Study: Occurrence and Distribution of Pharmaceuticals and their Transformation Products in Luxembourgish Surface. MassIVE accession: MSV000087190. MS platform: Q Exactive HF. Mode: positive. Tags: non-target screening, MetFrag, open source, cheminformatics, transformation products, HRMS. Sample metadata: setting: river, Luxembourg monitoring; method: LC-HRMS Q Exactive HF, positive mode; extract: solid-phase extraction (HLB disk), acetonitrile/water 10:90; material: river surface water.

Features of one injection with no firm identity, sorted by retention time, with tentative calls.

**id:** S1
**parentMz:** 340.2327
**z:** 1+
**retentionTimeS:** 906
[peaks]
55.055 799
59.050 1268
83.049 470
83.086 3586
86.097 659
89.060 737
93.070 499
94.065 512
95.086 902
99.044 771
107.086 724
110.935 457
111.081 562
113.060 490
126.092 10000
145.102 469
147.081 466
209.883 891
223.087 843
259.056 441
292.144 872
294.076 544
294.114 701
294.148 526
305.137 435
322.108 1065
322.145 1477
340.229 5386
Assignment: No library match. Formula candidates: C15H34NO7+ (65% of fragment height). Fragments with one fitting formula: 126.092 C7H12NO+, 111.081 C7H11O+, 107.086 C8H11+, 99.044 C5H7O2+, 95.086 C7H11+, 94.065 C6H8N+, 89.060 C4H9O2+, 86.097 C5H12N+, 83.086 C6H11+, 59.050 C3H7O+, 55.055 C4H7+.

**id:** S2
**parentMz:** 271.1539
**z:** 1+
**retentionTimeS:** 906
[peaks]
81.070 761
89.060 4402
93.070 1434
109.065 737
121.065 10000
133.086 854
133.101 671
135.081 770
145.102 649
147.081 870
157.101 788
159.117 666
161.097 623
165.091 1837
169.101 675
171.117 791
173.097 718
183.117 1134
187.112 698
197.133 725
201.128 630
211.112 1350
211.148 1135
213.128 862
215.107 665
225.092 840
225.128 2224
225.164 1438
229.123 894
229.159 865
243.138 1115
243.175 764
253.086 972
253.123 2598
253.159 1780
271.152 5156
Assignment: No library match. Formula candidates: C14H23O5+ (46% of fragment height). Fragments with one fitting formula: 145.102 C11H13+, 135.081 C9H11O+, 133.101 C10H13+, 133.086 C6H13O3+, 121.065 C8H9O+, 109.065 C7H9O+, 93.070 C7H9+, 89.060 C4H9O2+, 81.070 C6H9+. Possible markers: 89.060 (polyethylene glycol unit).

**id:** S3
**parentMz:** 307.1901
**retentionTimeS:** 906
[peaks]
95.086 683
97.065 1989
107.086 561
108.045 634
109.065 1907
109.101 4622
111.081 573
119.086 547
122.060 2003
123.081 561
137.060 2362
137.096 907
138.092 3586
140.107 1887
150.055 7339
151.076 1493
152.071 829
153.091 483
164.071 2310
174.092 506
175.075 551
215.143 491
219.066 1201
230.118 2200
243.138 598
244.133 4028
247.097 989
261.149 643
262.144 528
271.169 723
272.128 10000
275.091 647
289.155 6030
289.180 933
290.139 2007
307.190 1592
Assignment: Composition C18H27O4+; not identified further. A better scan would help confirm this. Some main peaks are unassigned, so the spectrum may be mixed.

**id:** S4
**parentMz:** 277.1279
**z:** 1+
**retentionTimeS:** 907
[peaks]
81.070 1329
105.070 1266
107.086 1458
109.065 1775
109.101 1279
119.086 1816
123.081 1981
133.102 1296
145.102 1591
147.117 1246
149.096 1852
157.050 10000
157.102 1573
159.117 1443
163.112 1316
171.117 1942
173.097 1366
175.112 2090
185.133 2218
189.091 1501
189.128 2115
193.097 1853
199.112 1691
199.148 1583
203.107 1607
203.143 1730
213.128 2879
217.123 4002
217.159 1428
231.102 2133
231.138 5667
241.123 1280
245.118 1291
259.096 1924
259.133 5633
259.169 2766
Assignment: Composition C12H21O7+; not identified further. A better scan would help confirm this.

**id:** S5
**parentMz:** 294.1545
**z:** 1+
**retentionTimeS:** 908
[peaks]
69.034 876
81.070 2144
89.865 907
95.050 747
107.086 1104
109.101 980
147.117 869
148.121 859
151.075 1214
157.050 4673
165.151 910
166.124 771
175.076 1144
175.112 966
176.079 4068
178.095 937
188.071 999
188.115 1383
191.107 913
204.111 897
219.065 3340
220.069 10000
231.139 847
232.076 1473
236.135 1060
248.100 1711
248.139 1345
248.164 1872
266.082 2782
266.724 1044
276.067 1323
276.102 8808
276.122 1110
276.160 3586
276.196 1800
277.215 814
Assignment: Best ion formula, uncertain: C12H24NO7+. This ion alone may not settle the call.

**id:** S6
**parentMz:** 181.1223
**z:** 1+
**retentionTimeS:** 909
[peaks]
69.034 368
69.070 351
79.054 380
81.070 862 (C6H9+)
83.049 419 (C5H7O+ loss of C6H10O)
84.960 563
93.070 1370 (C7H9+ loss of C4H8O2)
95.049 483 (C6H7O+ loss of C5H10O)
95.086 714 (C7H11+ loss of C4H6O2)
97.065 573 (C6H9O+ loss of C5H8O)
107.086 2432 (C8H11+ loss of C3H6O2)
111.044 362
111.081 631 (C7H11O+ loss of C4H6O)
119.086 385
121.065 1276 (C8H9O+ loss of C3H8O)
121.101 5508 (C9H13+ loss of C2H4O2)
123.081 2067 (C8H11O+ loss of C3H6O)
125.060 1449 (C7H9O2+ loss of C4H8)
135.081 2458 (C9H11O+ loss of C2H6O)
135.117 2141 (C10H15+ loss of CH2O2)
137.096 462 (C9H13O+ loss of C2H4O)
139.076 1666 (C8H11O2+ loss of C3H6)
139.087 469
139.112 632 (C9H15O+ loss of C2H2O)
145.101 1033 (C11H13+ loss of 2 H2O)
149.024 10000
149.060 640
153.070 367
153.091 614 (C9H13O2+ loss of C2H4)
153.128 466 (C10H17O+ loss of CO)
163.039 5669
163.061 388
163.076 1577
163.112 5376 (C11H15O+ loss of H2O)
166.078 912
181.123 7754 (precursor)
Assignment: Composition C11H17O2+; not identified further.

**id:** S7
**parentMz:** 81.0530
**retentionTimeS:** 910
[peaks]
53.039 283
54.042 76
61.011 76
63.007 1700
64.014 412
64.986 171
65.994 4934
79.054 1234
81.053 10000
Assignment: Best ion formula, uncertain: C5H6N+. The selected precursor is its M+1 isotope peak.

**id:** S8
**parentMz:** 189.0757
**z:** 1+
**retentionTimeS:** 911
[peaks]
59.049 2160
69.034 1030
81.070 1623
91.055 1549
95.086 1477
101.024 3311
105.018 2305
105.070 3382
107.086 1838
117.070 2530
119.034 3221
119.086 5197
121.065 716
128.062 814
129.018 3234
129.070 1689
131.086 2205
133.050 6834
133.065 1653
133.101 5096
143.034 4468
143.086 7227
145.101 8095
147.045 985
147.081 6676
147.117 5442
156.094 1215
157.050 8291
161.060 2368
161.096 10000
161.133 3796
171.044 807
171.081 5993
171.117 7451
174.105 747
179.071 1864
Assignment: Composition C8H13O5+; not identified further. A better scan would help confirm this.

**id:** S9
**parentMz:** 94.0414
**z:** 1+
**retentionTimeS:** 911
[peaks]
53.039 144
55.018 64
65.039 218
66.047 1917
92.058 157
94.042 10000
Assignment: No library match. No formula scored well. Precursor loses CO to 66.047. Fragments with one fitting formula: 65.039 C5H5+, 53.039 C4H5+.

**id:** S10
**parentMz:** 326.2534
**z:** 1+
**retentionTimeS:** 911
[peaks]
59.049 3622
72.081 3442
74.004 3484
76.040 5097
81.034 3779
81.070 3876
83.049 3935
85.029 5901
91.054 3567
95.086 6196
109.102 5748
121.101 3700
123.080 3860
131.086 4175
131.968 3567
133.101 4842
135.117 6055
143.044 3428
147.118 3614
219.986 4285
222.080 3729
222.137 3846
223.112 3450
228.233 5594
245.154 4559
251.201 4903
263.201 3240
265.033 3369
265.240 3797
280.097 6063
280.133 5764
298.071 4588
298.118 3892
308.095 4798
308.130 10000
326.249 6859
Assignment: Best ion formula, uncertain: C15H36NO6+. A better scan would help confirm this.

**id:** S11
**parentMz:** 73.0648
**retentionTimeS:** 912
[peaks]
53.003 184
53.039 406
55.055 10000 (C4H7+ loss of H2O)
58.042 387
73.065 5781 (precursor)
Assignment: C4H9O+; most likely C4H8O as [M+H]+. No structure assigned.
Ranked candidates for C4H8O [M+H]+: Butanone, CCC(C)=O: 47%; 2-methylpropanal, CC(C)C=O: 11%; something else: 42%

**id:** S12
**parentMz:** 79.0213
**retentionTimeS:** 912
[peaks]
61.011 2218 (C2H5S+ loss of H2O)
62.019 527
62.990 229
63.998 6406
79.021 10000 (precursor)
Assignment: Dimethyl sulfoxide, C[S+](C)[O-]; C2H6OS, [M+H]+. No standard was run.
Ranked candidates for C2H6OS [M+H]+: Dimethyl sulfoxide, C[S+](C)[O-]: 90%; something else: 10%

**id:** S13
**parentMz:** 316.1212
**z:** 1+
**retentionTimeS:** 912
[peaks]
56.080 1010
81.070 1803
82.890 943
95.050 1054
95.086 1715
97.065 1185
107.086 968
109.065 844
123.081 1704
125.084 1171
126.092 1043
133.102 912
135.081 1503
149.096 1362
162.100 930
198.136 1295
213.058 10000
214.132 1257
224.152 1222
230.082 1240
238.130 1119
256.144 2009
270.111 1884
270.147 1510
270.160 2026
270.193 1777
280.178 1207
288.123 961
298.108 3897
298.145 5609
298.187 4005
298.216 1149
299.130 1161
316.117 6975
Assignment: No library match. No formula scored well. Fragments with one fitting formula: 135.081 C9H11O+, 133.102 C10H13+, 126.092 C7H12NO+, 123.081 C8H11O+, 109.065 C7H9O+, 107.086 C8H11+, 97.065 C6H9O+, 95.086 C7H11+, 95.050 C6H7O+, 81.070 C6H9+.

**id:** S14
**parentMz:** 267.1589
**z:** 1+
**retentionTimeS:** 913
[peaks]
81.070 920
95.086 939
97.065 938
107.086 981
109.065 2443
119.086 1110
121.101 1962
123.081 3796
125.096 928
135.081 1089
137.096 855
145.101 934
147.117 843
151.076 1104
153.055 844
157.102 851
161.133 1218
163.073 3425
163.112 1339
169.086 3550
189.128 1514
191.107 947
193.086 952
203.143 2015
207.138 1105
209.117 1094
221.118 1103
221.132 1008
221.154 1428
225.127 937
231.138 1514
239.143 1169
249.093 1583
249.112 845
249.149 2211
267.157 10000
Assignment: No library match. No formula scored well. Precursor loses H2O to 249.149, 2 H2O to 231.138, CH2O2 + H2O to 203.143, C6H10O4 to 121.101. Fragments with one fitting formula: 163.112 C11H15O+, 161.133 C12H17+, 153.055 C8H9O3+, 147.117 C11H15+, 145.101 C11H13+, 135.081 C9H11O+, 125.096 C8H13O+, 123.081 C8H11O+, 121.101 C9H13+, 119.086 C9H11+, 109.065 C7H9O+, 107.086 C8H11+, 97.065 C6H9O+, 95.086 C7H11+, 81.070 C6H9+.

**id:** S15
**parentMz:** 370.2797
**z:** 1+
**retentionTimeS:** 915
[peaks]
57.034 887 (C3H5O+)
59.049 10000 (C3H7O+)
81.034 474 (C5H5O+)
81.070 587 (C6H9+)
93.070 473 (C7H9+)
95.086 566 (C7H11+)
97.065 621 (C6H9O+)
101.060 549 (C5H9O2+)
103.076 5752 (C5H11O2+)
107.086 477 (C8H11+)
117.091 1764 (C6H13O2+)
121.065 546 (C8H9O+)
124.045 427
133.102 509 (C10H13+)
161.118 957 (C8H17O3+)
172.134 561 (C9H18NO2+)
175.134 565 (C9H19O3+)
200.176 434
204.984 434
207.137 423
227.213 515
239.107 416
283.849 428
286.249 598
298.162 699
306.151 429
307.155 511
310.180 5493
324.167 470
334.147 505
335.150 922
352.120 804
352.155 1005
352.166 431
352.191 6206
370.274 1500
Assignment: Best ion formula, uncertain: C17H40NO7+.
Ranked candidates for C17H36O7 [M+NH4]+: CC(O)COC(C)COC(C)COC(C)COC(C)COCCO (in silico): 8%; CC(CO)OCC(C)OCC(C)OCC(C)OCC(C)OCCO (in silico): 5%; something else: 87%

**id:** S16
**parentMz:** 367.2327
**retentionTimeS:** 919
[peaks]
57.034 434 (C3H5O+)
59.049 10000 (C3H7O+)
81.070 242
89.060 279
93.070 221
95.086 203
97.065 209
98.060 400
99.044 305
99.081 215
103.076 431 (C5H11O2+)
107.086 276
109.065 365
109.101 228
117.055 4961 (C5H9O3+)
117.091 686 (C6H13O2+)
119.086 280
121.102 249
123.081 315
124.076 424
125.097 190
131.070 650 (C6H11O3+)
137.096 266
145.101 261
149.096 211
159.117 217
165.091 237
205.123 195
209.164 273
257.154 209
307.133 185
321.151 231
321.186 191
335.183 230
349.145 342
349.163 268
Assignment: Best ion formula, uncertain: C17H35O8+.
